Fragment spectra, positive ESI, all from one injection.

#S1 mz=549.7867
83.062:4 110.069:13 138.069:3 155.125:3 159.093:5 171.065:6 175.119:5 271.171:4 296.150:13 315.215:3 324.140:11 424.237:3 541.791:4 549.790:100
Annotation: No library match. No formula scored well. Fragments with one fitting formula: 83.062 C4H7N2+. Observed at 148 s.

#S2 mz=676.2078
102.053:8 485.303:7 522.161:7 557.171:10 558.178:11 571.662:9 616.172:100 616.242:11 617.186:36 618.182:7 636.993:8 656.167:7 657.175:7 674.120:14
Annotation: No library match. No formula scored well. Observed at 238 s.

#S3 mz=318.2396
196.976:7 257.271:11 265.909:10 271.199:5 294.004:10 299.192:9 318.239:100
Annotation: The ion is C18H33NNaO2+. Another ion of the same compound would help confirm this. Observed at 264 s.

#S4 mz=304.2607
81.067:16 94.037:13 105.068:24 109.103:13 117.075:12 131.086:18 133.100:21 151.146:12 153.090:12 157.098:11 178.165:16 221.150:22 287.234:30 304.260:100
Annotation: The ion is C18H35NNaO+. Another ion of the same compound would help confirm this. Observed at 314 s.

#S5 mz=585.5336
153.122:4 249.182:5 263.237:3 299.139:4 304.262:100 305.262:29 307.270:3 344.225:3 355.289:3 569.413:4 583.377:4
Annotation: A weak lead: FA 18:1 amide, C18H35NO, [2M+Na]+. Another ion of the same compound would help confirm this. Observed at 315 s.

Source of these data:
Sample origin: Homo sapiens
MS platform: maXis
Preparation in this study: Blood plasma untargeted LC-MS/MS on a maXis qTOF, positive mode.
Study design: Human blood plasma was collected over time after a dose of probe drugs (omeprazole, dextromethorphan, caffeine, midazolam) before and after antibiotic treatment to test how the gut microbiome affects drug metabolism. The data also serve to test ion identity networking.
Method: LC-MS/MS positive mode maXis
Clinical group: before antibiotics
Treatment: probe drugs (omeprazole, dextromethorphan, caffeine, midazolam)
Material: blood plasma
Time: 005 min after dosing
Title: INN - Drug Metabolism Blood
